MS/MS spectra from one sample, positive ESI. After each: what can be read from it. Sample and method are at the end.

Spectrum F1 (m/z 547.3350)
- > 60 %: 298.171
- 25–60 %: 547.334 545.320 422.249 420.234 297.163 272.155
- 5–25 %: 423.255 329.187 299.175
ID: Best ion formula, uncertain: C32H43N4O4+. A better scan would help confirm this. Confidence 0.61. tR 4.4 min.
Assigned peaks: 547.334: precursor | 329.187: C19H25N2O3+

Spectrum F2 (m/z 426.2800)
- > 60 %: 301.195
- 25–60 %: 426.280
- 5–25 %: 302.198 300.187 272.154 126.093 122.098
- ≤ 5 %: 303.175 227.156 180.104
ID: Best ion formula, uncertain: C25H36N3O3+. Confidence 0.69. tR 4.4 min.
Assigned peaks: 426.280: precursor | 180.104: C10H14NO2+ | 126.093: C7H12NO+ | 122.098: C8H12N+

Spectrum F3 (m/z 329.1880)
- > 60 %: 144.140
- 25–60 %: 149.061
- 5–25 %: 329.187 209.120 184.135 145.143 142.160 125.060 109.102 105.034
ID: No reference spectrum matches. Ranked ion formulas (unconfirmed): C19H25N2O3+, score 0.18. By mass alone: 144.140 C8H18NO+, 142.160 C9H20N+, 109.102 C8H13+. tR 4.4 min.

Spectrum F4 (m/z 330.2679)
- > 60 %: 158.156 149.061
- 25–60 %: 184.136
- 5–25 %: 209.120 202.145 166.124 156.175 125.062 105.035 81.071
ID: Best ion formula, uncertain: C18H36NO4+. A better scan would help confirm this. Confidence 0.86. tR 4.4 min.
Assigned peaks: 202.145: C10H20NO3+ (loss of C8H16O) | 184.136: C10H18NO2+ (loss of C8H18O2) | 166.124: C10H16NO+ (loss of C8H20O3) | 158.156: C9H20NO+ (loss of C9H16O3) | 156.175: C10H22N+ (loss of C8H14O4) | 149.061: C9H9O2+ (loss of C9H27NO2) | 125.062: C7H9O2+ | 105.035: C7H5O+ | 81.071: C6H9+

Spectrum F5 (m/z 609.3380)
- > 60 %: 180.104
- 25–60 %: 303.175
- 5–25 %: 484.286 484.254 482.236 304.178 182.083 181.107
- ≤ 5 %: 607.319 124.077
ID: C33H45N4O7+; most likely C33H44N4O7 as [M+H]+. No structure assigned. Confidence 0.85. tR 4.5 min.
Assigned peaks: 484.254: C31H34NO4+ (loss of C2H11N3O3) | 482.236: C31H32NO4+ (loss of C2H13N3O3) | 303.175: C22H23O+ | 182.083: C9H12NO3+ | 180.104: C10H14NO2+ | 124.077: C7H10NO+
Possible structures for C33H44N4O7 [M+H]+ (probability): CCC1=C(C)C(Cc2[nH]c(Cc3[nH]c(CC4NC(=O)C(C)=C4CCO)c(C)c3CCC(=O)O)c(CCC(=O)O)c2C)NC1=O 0.30 | CC=C1C(=O)NC(Cc2[nH]c(Cc3[nH]c(=CC4NC(=O)C(C)C4CC)c(=CO)c3CCC(=O)O)c(CCC(=O)O)c2C)C1C 0.04 | CCC1C(=O)NC(Cc2[nH]c(Cc3[nH]c(C=C4NC(=O)C(C)C4CC)c(C)c3CCC(=O)O)c(CCC(=O)O)c2C)C1=CO 0.04 | not listed 0.62

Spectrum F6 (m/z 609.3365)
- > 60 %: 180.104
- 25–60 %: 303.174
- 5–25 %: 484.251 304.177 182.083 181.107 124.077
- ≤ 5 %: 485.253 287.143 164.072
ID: C33H45N4O7+; most likely C33H44N4O7 as [M+H]+. No structure assigned. Class: Tetrapyrroles and derivatives. A better scan would help confirm this. Confidence 0.81. tR 4.5 min.
Assigned peaks: 287.143: C21H19O+ | 182.083: C9H12NO3+ | 180.104: C10H14NO2+ | 124.077: C7H10NO+
Possible structures for C33H44N4O7 [M+H]+ (probability): CCC1=C(C)C(Cc2[nH]c(Cc3[nH]c(CC4NC(=O)C(C)=C4CCO)c(C)c3CCC(=O)O)c(CCC(=O)O)c2C)NC1=O 0.25 | CC=C1C(=O)NC(Cc2[nH]c(Cc3[nH]c(=CC4NC(=O)C(C)C4CC)c(=CO)c3CCC(=O)O)c(CCC(=O)O)c2C)C1C 0.03 | CCC1C(=O)NC(Cc2[nH]c(Cc3[nH]c(C=C4NC(=O)C(C)C4CC)c(C)c3CCC(=O)O)c(CCC(=O)O)c2C)C1=CO 0.03 | not listed 0.69

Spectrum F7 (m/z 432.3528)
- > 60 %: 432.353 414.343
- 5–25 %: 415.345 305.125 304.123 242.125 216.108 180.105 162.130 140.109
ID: Best ion formula, uncertain: C27H46NO3+. A better scan would help confirm this. tR 4.5 min.

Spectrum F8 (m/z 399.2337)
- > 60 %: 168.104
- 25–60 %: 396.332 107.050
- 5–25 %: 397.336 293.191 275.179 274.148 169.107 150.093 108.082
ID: C23H31N2O4+; most likely C23H30N2O4 as [M+H]+. No structure assigned. Confidence 0.83. tR 4.5 min.
Assigned peaks: 293.191: C21H25O+ (loss of C2H6N2O3) | 168.104: C9H14NO2+ | 150.093: C9H12NO+ | 108.082: C7H10N+ | 107.050: C7H7O+

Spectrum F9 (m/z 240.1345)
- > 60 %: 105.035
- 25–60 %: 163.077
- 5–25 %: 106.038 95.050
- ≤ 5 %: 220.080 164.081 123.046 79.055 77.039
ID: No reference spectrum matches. Ranked ion formulas (unconfirmed): C11H18N3O3+, score 0.82. If right, neutral C11H17N3O3, [M+H]+. Under C11H18N3O3+: peaks explained: 163.077 C10H11O2+, 105.035 C7H5O+, 95.050 C6H7O+. tR 4.6 min.

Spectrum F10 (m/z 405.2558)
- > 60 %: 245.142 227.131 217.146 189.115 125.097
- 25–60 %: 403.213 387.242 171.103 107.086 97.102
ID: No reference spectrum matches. Ranked ion formulas (unconfirmed): C26H33N2O2+, score 0.57; C19H37N2O7+, score 0.17. If right, neutral C26H32N2O2, [M+H]+. Under C26H33N2O2+: fragments: 387.242 C26H31N2O+, 125.097 C8H13O+, 107.086 C8H11+, 97.102 C7H13+. Neutral losses: H2O to 387.242. tR 4.6 min.

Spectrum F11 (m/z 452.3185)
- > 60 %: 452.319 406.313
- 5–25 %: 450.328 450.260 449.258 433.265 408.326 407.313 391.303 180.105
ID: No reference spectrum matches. Ranked ion formulas (unconfirmed): C26H46NO3S+, score 0.48. Neutral losses: CO2 to 408.326, CH2O2 to 406.313. tR 4.7 min.

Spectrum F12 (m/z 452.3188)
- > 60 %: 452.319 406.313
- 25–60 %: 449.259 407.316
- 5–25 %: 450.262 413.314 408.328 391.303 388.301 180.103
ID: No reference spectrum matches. Ranked ion formulas (unconfirmed): C26H46NO3S+, score 0.69. If right, neutral C26H45NO3S, [M+H]+. Under C26H46NO3S+: assigned ions: 413.314 C24H45O3S+, 408.328 C25H46NOS+, 406.313 C25H44NOS+, 391.303 C25H43OS+, 180.103 C10H14NO2+. Neutral losses: CH2O2 to 406.313. tR 4.7 min.

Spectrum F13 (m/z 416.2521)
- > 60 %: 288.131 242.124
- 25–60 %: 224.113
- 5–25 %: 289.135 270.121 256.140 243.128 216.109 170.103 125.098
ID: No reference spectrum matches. No formula scored well. By mass alone: 125.098 C8H13O+. tR 4.8 min.

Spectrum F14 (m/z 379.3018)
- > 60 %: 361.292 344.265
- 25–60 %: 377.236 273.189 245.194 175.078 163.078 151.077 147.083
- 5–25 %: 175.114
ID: Best ion formula, uncertain: C22H39N2O3+. tR 4.8 min.

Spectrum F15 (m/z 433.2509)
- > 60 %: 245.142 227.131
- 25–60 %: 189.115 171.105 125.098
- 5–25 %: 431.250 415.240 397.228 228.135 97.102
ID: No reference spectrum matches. No formula scored well. Neutral losses: H2O to 415.240, 2 H2O to 397.228. By mass alone: 97.102 C7H13+. tR 4.8 min.

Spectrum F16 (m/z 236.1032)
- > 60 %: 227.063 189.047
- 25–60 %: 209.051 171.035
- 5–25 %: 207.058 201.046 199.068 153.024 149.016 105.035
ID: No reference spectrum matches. No formula scored well. tR 4.8 min.

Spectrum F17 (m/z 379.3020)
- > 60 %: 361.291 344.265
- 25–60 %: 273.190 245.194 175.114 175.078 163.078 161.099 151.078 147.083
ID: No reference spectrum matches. No formula scored well. Neutral losses: H2O to 361.291, H2O + NH3 to 344.265. tR 4.8 min.

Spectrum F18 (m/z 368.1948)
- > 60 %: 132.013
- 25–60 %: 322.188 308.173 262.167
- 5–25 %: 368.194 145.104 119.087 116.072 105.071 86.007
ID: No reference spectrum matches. No formula scored well. Neutral losses: CH2O2 to 322.188, C2H4O2 to 308.173. By mass alone: 116.072 C5H10NO2+. tR 4.9 min.

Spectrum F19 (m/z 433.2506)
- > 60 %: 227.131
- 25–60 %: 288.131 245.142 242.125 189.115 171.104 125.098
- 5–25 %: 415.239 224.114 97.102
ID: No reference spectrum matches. No formula scored well. Neutral losses: H2O to 415.239. By mass alone: 97.102 C7H13+. tR 4.9 min.

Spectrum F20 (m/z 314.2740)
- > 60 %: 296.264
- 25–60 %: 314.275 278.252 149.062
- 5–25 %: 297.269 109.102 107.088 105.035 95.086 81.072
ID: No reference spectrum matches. No formula scored well. Neutral losses: H2O to 296.264, 2 H2O to 278.252. By mass alone: 109.102 C8H13+, 107.088 C8H11+, 95.086 C7H11+, 81.072 C6H9+. tR 4.9 min.

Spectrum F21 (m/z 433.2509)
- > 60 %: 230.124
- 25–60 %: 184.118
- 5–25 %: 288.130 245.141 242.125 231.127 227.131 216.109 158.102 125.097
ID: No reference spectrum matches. No formula scored well. tR 4.9 min.

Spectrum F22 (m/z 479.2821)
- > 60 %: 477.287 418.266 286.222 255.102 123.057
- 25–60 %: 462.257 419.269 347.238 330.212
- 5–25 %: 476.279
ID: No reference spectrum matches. No formula scored well. Neutral losses: NH3 to 462.257, C5H8O4 to 347.238. tR 4.9 min.

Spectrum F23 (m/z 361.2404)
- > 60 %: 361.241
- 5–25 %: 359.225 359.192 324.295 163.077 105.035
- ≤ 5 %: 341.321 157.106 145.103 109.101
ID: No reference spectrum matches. No formula scored well. tR 4.9 min.

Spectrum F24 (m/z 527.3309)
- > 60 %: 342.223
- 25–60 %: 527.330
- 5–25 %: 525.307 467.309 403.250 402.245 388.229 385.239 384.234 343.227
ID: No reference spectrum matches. Ranked ion formulas (unconfirmed): C31H47N2O3S+, score 0.14. Neutral losses: C2H4O2 to 467.309. tR 5.0 min.

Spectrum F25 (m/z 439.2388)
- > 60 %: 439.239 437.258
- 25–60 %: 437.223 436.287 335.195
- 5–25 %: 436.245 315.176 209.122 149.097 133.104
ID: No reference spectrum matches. No formula scored well. tR 5.0 min.

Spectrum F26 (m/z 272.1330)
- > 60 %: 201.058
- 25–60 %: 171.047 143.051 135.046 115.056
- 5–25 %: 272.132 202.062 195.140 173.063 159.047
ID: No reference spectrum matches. Ranked ion formulas (unconfirmed): C13H22NO3S+, score 0.31. tR 5.0 min.

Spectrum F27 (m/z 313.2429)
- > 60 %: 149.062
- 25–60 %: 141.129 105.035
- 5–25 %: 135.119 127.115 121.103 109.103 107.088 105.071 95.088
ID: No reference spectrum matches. No formula scored well. By mass alone: 121.103 C9H13+, 109.103 C8H13+, 107.088 C8H11+. tR 5.1 min.

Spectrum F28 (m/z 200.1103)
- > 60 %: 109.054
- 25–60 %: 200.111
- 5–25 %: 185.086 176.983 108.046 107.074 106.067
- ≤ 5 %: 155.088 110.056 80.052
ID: Tentatively 3-(4-methylanilino)phenol, Cc1ccc(Nc2cccc(O)c2)cc1 or a related isomer (C13H13NO, [M+H]+). Confidence 0.51. tR 5.1 min.
Assigned peaks: 108.046: C6H6NO+ (loss of C7H8) | 106.067: C7H8N+ (loss of C6H6O)

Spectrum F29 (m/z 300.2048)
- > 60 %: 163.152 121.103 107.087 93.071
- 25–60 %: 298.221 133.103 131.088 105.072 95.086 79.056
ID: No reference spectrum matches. No formula scored well. By mass alone: 121.103 C9H13+, 107.087 C8H11+, 95.086 C7H11+, 93.071 C7H9+, 79.056 C6H7+. tR 5.1 min.

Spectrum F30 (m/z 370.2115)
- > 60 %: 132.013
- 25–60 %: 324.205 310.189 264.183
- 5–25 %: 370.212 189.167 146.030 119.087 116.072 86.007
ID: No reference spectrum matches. No formula scored well. Neutral losses: CH2O2 to 324.205, C2H4O2 to 310.189. By mass alone: 116.072 C5H10NO2+. tR 5.1 min.

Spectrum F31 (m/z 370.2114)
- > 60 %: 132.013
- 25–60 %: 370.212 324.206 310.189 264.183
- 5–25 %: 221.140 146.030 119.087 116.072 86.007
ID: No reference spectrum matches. No formula scored well. Neutral losses: CH2O2 to 324.206, C2H4O2 to 310.189. By mass alone: 116.072 C5H10NO2+. tR 5.2 min.

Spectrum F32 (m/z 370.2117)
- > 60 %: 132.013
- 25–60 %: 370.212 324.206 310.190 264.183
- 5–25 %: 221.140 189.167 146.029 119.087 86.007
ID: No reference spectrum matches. No formula scored well. Neutral losses: CH2O2 to 324.206, C2H4O2 to 310.190. tR 5.2 min.

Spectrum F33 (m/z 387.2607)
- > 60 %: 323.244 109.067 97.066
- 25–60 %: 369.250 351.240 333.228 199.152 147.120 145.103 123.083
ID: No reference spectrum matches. No formula scored well. Neutral losses: H2O to 369.250, 2 H2O to 351.240, 3 H2O to 333.228, CH2O2 + H2O to 323.244. By mass alone: 123.083 C8H11O+, 109.067 C7H9O+. tR 5.3 min.

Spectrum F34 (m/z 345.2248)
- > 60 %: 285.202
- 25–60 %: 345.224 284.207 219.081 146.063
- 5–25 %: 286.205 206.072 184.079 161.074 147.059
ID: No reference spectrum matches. Ranked ion formulas (unconfirmed): C17H33N2O3S+, score 0.15. Neutral losses: C2H4O2 to 285.202. tR 5.3 min.

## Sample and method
Species: Homo sapiens
Mass spectrometer: impact
Study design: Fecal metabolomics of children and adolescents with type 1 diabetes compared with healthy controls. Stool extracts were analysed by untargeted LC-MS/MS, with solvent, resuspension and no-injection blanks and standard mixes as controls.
Sample: method: C18 reverse phase, positive ESI, Bruker Maxis Impact; extract: methanol-water (1:1); clinical group: type 1 diabetes; material: feces
Project: SEED Grants - - Fecal
Tags: GNPS, SEED Grants, Metabolomics, Fecal
Repository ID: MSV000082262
